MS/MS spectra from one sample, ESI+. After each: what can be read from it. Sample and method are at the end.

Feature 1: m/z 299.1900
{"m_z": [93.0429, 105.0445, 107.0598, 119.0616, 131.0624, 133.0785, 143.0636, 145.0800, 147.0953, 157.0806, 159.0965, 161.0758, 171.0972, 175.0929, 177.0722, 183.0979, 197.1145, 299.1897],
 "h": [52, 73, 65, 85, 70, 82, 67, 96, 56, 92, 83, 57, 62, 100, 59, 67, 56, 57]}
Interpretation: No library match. No formula scored well. Elutes at 4.5 min.

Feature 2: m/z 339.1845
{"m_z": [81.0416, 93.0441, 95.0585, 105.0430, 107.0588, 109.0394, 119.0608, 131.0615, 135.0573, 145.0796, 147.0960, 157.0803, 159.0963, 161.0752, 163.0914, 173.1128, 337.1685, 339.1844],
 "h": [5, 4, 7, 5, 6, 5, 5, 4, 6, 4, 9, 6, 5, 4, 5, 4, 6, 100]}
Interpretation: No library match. No formula scored well. Fragments with one fitting formula: 119.0608 C7H7N2+, 109.0394 C5H5N2O+. Elutes at 4.5 min.

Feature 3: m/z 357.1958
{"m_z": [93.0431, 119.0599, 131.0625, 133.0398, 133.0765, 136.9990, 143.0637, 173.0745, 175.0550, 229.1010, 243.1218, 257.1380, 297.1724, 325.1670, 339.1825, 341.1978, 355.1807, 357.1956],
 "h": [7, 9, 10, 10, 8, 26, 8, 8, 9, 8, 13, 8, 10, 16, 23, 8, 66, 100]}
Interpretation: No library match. No formula scored well. Fragments with one fitting formula: 133.0765 C8H9N2+, 119.0599 C7H7N2+. Elutes at 4.6 min.

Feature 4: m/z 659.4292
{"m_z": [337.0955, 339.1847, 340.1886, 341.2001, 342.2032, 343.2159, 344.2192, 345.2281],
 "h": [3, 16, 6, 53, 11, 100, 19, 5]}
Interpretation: Tentative composition C40H60NaO6+. Another ion of the same compound would help confirm this. Much of the strong signal is not assigned to this ion. Elutes at 4.6 min.

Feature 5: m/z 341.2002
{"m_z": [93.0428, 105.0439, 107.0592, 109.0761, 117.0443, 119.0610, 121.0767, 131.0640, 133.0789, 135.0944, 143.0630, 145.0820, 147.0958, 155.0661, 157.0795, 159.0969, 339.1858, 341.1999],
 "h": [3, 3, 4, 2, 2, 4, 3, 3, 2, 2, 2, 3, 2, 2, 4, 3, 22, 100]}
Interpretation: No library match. No formula scored well. Fragments with one fitting formula: 117.0443 C7H5N2+, 109.0761 C6H9N2+. Elutes at 4.7 min.

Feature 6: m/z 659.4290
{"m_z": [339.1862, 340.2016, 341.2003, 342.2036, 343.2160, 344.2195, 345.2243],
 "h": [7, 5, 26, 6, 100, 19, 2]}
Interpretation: Tentative composition C40H60NaO6+. Another ion of the same compound would help confirm this. Much of the strong signal is not assigned to this ion. Elutes at 4.6 min.

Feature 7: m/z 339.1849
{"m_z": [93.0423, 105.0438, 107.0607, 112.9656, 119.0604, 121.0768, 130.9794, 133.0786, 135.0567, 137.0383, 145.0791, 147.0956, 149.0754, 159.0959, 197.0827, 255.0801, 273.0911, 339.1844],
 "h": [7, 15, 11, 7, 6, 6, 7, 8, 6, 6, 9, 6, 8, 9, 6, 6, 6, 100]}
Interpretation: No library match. No formula scored well. Fragments with one fitting formula: 119.0604 C7H7N2+, 107.0607 C6H7N2+. Elutes at 4.6 min.

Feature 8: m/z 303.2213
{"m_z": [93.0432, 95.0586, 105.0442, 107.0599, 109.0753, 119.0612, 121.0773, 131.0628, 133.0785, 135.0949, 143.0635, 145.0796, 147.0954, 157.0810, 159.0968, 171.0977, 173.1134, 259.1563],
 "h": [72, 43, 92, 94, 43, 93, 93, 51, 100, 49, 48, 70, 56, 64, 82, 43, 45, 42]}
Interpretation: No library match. No formula scored well. Elutes at 4.6 min.

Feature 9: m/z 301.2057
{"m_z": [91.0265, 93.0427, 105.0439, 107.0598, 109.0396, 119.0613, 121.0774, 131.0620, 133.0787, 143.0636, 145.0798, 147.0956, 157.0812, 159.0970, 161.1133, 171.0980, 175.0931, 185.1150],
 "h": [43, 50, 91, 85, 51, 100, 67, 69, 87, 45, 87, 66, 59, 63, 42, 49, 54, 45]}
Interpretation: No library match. No formula scored well. Elutes at 4.6 min.

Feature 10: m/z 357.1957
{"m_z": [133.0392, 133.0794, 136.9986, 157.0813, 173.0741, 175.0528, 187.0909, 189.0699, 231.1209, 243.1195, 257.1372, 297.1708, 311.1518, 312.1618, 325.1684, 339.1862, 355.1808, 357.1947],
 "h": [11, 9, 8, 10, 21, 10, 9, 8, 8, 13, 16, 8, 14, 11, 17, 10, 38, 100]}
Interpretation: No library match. No formula scored well. Neutral losses: CH4O to 325.1684. Fragments with one fitting formula: 133.0392 C7H5N2O+. Elutes at 4.5 min.

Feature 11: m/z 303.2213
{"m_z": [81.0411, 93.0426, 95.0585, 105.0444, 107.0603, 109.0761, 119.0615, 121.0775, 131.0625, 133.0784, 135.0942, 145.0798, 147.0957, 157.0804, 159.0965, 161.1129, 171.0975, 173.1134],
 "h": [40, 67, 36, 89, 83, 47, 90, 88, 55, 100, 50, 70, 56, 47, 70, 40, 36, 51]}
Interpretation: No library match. No formula scored well. Elutes at 4.6 min.

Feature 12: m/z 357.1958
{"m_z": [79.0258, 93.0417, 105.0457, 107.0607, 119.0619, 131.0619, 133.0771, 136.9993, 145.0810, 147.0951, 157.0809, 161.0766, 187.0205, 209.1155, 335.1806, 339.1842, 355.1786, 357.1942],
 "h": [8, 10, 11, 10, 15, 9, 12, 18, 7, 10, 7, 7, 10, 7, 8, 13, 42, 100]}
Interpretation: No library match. No formula scored well. Neutral losses: H2O to 339.1842. Fragments with one fitting formula: 107.0607 C6H7N2+. Elutes at 4.6 min.

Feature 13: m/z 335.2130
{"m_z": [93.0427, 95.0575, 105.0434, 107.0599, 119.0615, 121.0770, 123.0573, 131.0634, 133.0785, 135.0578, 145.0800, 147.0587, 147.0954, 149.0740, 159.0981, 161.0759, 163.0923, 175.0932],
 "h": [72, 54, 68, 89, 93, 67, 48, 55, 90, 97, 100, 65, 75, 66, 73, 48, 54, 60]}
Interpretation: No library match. No formula scored well. Elutes at 4.6 min.

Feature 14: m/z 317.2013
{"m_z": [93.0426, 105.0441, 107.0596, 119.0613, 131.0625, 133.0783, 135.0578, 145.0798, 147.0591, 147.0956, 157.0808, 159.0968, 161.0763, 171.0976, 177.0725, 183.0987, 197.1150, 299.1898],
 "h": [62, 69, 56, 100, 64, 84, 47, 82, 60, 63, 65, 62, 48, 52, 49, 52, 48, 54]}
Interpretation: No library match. No formula scored well. Neutral losses: H2O to 299.1898. Elutes at 4.5 min.

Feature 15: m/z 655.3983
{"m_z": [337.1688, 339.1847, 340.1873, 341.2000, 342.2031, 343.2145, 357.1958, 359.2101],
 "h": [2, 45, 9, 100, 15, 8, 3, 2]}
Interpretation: Tentative composition C40H56NaO6+. Much of the strong signal is not assigned to this ion. Elutes at 4.5 min.

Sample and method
Organism: Lobophytum sp.
Instrument: maXis
This injection: material: soft coral extract
Dataset: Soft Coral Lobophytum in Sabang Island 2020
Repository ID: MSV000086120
